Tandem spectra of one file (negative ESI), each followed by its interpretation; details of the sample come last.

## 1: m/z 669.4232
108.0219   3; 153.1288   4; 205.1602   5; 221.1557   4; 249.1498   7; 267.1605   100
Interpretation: Candidate ion formulas, none certain: C36H61O11- 0.60. Assuming C36H61O11-: fragment formulas: 267.1605 C15H23O4-, 249.1498 C15H21O3-, 221.1557 C14H21O2-, 205.1602 C14H21O-. Collision energy 27.5.

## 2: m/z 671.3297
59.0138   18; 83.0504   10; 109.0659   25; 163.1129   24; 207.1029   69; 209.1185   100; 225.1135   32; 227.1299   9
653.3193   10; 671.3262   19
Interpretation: Ion C33H51O14-, likely [M-H]- of C33H52O14; structure open. Collision energy 27.5.
Peaks: 59.0138 C2H3O2- | 83.0504 C5H7O- | 109.0659 C7H9O- | 163.1129 C11H15O- | 207.1029 C12H15O3- | 209.1185 C12H17O3- | 225.1135 C12H17O4- | 227.1299 C12H19O4- | 653.3193 C33H49O13- | 671.3262 precursor

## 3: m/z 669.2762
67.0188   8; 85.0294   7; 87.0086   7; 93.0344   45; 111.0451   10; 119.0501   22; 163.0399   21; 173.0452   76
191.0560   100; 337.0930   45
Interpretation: Ion formula probably C32H45O15-. Collision energy 27.5.
Peaks: 67.0188 C4H3O- | 85.0294 C4H5O2- | 87.0086 C3H3O3- | 93.0344 C6H5O- | 111.0451 C6H7O2- | 119.0501 C8H7O- | 163.0399 C9H7O3- | 173.0452 C7H9O5- | 191.0560 C7H11O6- | 337.0930 C16H17O8-

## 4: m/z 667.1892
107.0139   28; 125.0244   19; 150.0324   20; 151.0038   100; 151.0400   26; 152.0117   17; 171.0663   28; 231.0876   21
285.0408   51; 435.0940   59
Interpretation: Ion formula probably C30H35O17-. Collision energy 27.5.
Peaks: 125.0244 C6H5O3- | 150.0324 C8H6O3-• | 151.0400 C8H7O3- | 152.0117 C7H4O4-• | 171.0663 C8H11O4- | 231.0876 C10H15O6- | 285.0408 C15H9O6- | 435.0940 C20H19O11-

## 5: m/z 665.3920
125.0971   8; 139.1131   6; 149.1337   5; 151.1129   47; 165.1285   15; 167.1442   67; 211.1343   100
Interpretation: Candidate ion formulas, none certain: C36H57O11- 0.43; C37H53N4O7- 0.08. Fragments with one fitting formula: 167.1442 C11H19O-, 165.1285 C11H17O-, 151.1129 C10H15O-, 149.1337 C11H17-, 139.1131 C9H15O-, 125.0971 C8H13O-. Collision energy 27.5.

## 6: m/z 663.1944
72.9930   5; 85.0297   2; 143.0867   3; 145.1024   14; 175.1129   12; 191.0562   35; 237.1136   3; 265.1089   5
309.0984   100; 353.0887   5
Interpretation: Candidate ion formulas, none certain: C31H35O16- 0.63. If right, neutral C31H36O16, [M-H]-. Assuming C31H35O16-: peaks explained: 353.0887 C16H17O9-, 309.0984 C15H17O7-, 265.1089 C14H17O5-, 191.0562 C7H11O6-, 175.1129 C12H15O-, 145.1024 C11H13-, 72.9930 C2HO3-. Collision energy 27.5.

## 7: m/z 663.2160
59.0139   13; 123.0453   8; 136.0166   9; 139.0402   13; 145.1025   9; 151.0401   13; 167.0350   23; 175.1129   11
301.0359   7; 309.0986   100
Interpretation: Candidate ion formulas, none certain: C28H39O18- 0.36. Fragments with one fitting formula: 145.1025 C11H13-, 139.0402 C7H7O3-, 123.0453 C7H7O2-, 59.0139 C2H3O2-. Collision energy 27.5.

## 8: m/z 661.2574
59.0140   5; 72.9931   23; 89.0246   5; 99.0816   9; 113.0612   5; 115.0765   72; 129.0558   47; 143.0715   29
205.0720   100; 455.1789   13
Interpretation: Fragments with one fitting formula: 143.0715 C7H11O3-, 129.0558 C6H9O3-, 115.0765 C6H11O2-, 99.0816 C6H11O-, 89.0246 C3H5O3-, 72.9931 C2HO3-, 59.0140 C2H3O2-. Collision energy 27.5.

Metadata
Species named by the depositors: Illicium henryi
Mass spectrometer: Q Exactive
Dataset: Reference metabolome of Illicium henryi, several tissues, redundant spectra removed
